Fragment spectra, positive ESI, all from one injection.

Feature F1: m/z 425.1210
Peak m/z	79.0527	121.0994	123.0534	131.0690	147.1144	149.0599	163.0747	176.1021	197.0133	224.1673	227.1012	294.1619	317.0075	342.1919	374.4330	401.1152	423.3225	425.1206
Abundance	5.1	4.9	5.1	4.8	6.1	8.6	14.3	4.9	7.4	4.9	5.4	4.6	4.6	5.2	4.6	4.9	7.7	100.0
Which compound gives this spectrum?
Best ion formula, uncertain: C21H22NaO8+. This scan alone may not settle the call. Retention time: 265 s.

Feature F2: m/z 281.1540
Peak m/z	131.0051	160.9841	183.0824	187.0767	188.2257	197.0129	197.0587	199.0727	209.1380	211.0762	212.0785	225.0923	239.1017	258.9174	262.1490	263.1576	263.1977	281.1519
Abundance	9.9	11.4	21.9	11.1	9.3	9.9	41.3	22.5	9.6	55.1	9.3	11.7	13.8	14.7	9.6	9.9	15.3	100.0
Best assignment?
Best ion formula, uncertain: C19H21O2+. Retention time: 263 s.

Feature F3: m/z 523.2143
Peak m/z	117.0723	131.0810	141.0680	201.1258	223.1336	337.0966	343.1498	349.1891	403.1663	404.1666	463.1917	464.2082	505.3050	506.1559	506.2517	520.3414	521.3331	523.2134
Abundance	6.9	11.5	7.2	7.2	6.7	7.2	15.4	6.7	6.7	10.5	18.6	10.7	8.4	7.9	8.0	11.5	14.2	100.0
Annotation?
Best ion formula, uncertain: C24H36NaO11+. This scan alone may not settle the call. Retention time: 261 s.

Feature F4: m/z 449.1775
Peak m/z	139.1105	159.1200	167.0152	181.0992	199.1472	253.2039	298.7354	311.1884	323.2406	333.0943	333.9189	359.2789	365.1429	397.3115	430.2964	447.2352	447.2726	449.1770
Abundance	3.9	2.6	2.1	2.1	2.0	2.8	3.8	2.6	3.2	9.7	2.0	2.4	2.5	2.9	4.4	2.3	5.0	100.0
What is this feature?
Best ion formula, uncertain: C21H30NaO9+. Retention time: 262 s.

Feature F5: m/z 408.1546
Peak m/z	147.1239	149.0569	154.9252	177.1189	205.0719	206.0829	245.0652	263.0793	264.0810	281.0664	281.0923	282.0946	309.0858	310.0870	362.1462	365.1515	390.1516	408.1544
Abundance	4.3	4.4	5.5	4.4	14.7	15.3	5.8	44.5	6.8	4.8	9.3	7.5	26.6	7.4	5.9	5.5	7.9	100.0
annotation	-	-	-	-	C11H11NO3+•	C14H10N2+•	-	C16H11N2O2+	-	C16H11NO4+•	C19H11N3+•	-	C17H13N2O4+	-	-	-	-	C22H22N3O5+ (precursor)
Identity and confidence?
Best ion formula, uncertain: C22H22N3O5+. Estimated probability 0.53. Retention time: 266 s.
Chance of each structure for C22H21N3O5 [M+H]+: COC(=O)CNC(=O)CCCN1C(=O)c2ccccc2N2C(=O)c3ccccc3C12, p=0.12; COCCN(C)C(=O)c1ccc2onc(-c3coc(-c4cccc(OC)c4)n3)c2c1, p=0.03; something else, p=0.85

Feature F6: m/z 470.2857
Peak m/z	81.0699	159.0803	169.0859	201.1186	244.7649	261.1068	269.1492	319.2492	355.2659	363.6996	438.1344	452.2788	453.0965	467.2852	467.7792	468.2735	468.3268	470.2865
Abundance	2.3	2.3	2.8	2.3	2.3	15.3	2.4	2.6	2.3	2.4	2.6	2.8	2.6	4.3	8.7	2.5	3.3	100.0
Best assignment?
Ion formula C26H41NNaO5+; adduct and structure open. This ion alone may not settle the call. Retention time: 263 s.

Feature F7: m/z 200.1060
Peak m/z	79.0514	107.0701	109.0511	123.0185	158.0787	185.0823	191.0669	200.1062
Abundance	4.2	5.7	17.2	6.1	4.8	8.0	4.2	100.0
annotation	-	-	C6H7NO+•	-	-	C12H11NO+•	-	C13H14NO+ (precursor)
Annotation?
Likely formula C13H13NO ([M+H]+, ion C13H14NO+). Estimated probability 0.80. Retention time: 266 s.
Chance of each structure for C13H13NO [M+H]+: 3-(4-methylanilino)phenol, Cc1ccc(Nc2cccc(O)c2)cc1, p=0.13; something else, p=0.87

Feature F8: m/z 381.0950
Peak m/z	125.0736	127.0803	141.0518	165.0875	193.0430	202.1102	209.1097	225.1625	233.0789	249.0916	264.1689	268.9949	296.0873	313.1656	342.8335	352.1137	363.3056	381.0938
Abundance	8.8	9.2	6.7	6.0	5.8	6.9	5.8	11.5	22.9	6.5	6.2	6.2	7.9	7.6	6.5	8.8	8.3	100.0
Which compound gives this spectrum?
Best ion formula, uncertain: C19H18NaO7+. This scan alone may not settle the call. Retention time: 262 s.

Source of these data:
Sample origin: Homo sapiens
MS platform: maXis
Material: feces
Data set: Danone fermentation study
